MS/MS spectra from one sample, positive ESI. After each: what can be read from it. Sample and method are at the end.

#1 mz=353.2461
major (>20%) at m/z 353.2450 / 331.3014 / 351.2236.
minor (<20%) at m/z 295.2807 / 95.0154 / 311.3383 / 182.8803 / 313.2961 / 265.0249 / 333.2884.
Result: Tentative composition C22H34NaO2+. Another ion of the same compound would help confirm this. It comes off at 10.5 min.

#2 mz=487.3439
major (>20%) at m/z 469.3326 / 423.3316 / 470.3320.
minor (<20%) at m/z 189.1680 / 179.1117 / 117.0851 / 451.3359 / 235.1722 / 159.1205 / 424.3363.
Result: The ion is C30H47O5+. Some main peaks are unassigned, so the spectrum may be mixed. It comes off at 9.4 min.

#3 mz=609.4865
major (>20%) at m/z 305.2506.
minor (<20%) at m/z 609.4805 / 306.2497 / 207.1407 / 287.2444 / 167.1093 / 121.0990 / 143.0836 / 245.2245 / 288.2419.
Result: Tentative composition C40H65O4+. Another ion of the same compound would help confirm this. Estimated probability 0.77. It comes off at 10.2 min.

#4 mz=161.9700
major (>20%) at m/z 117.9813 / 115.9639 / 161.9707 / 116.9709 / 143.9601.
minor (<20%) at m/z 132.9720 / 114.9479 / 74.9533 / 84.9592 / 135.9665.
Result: Losses from the precursor: H2O to 143.9601, CO2 to 117.9813, CH2O2 to 115.9639. It comes off at 13.3 min.

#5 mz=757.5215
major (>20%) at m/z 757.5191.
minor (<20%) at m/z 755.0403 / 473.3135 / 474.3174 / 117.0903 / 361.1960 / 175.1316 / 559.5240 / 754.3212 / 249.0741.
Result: Tentative composition C43H75NaO7P+. Another ion of the same compound would help confirm this. It comes off at 11.8 min.

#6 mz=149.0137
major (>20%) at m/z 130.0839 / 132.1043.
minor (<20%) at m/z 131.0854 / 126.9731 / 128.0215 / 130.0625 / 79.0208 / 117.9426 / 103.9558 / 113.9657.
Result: Losses from the precursor: C2H7N to 103.9558. It comes off at 13.8 min.

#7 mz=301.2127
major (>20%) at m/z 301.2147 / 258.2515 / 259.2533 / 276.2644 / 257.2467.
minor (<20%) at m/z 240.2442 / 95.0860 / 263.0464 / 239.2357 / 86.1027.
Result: By mass alone: 95.0860 C7H11+. It comes off at 10.7 min.

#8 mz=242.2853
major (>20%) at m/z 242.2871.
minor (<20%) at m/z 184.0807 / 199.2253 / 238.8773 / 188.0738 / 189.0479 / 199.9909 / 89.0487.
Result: Tentative composition C16H36N+. It comes off at 12.5 min.

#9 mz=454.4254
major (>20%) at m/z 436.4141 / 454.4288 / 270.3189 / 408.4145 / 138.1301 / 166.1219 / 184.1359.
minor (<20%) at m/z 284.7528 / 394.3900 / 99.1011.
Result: Fragments: 436.4141 C28H54NO2+, 166.1219 C10H16NO+. The ion is C28H56NO3+. It comes off at 11.8 min.

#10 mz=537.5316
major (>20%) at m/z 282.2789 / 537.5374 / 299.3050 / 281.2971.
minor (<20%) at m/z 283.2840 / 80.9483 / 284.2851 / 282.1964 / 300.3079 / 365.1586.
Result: Tentatively N-[2-(hexadecanoylamino)ethyl]hexadecanamide, CCCCCCCCCCCCCCCC(=O)NCCNC(=O)CCCCCCCCCCCCCCC or a related isomer (C34H68N2O2, [M+H]+). A better scan would help confirm this. Estimated probability 0.53. It comes off at 12.7 min.
Chance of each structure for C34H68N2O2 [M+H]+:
- N-[2-(hexadecanoylamino)ethyl]hexadecanamide, CCCCCCCCCCCCCCCC(=O)NCCNC(=O)CCCCCCCCCCCCCCC 0.53
- not listed 0.47

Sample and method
Organism: Mus musculus
Instrument: maXis
Material: liver
Study: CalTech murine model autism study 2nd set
